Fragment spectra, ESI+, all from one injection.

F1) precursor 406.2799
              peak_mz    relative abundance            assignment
              58.0190                     7
              90.9768                     9
              91.9982                    14
             129.0181                    96             C5H5O4+
             139.1744                     8
             185.0809                   100            C9H13O4+
             259.1545                    10           C13H23O5+
             280.0006                     8
             322.8035                     8
             339.6902                    10
             355.3283                    10
             369.2952                     9
             385.9661                    10
             391.3818                    10
Call: Best ion formula, uncertain: C20H40NO7+. The call may need more than this one scan. Elutes at 34.7 min.
Candidates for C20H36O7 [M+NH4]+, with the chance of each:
  0.11 CCCCCCOC(=O)C(O)(CC(=O)OCCCC)CC(=O)OCCCC
  0.06 CCCCCCOC(=O)CC(O)(CC(=O)OCCCC)C(=O)OCCCC (in silico)
  0.83 something else

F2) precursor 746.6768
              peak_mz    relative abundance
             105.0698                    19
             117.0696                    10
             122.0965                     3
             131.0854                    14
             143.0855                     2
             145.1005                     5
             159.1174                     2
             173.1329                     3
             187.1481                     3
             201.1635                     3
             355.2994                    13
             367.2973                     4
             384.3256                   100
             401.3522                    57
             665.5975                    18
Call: Small ions: 131.0854 C10H11+, 117.0696 C9H9+, 105.0698 C8H9+. Ranked ion formulas (unconfirmed): C46H88N3O4+ 0.19. Elutes at 34.8 min.

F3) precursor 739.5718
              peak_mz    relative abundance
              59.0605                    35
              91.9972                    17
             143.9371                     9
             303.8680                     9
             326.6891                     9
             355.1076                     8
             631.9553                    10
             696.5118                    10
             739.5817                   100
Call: Small ions: 59.0605 C2H7N2+. Ranked ion formulas (unconfirmed): C44H75N4O5+ 0.09. Elutes at 34.8 min.

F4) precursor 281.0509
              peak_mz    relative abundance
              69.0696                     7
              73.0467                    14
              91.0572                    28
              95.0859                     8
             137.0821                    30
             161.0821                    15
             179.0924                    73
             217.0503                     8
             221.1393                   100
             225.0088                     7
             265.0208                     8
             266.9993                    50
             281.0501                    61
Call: Small ions: 69.0696 C5H9+. The spectrum may be mixed. Elutes at 35.8 min.

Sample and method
Organism or sample type: Homo sapiens
Mass spectrometer: Thermo Q Exactive Orbitrap
Preparation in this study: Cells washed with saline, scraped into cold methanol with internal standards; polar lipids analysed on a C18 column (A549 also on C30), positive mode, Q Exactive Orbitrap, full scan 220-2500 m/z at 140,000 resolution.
Material: lung cancer cells
Treatment: 13C3 serine tracer
Time: 24 hours
Strain: A549
Genotype: wild type
Method: reversed phase C30, positive mode
Title: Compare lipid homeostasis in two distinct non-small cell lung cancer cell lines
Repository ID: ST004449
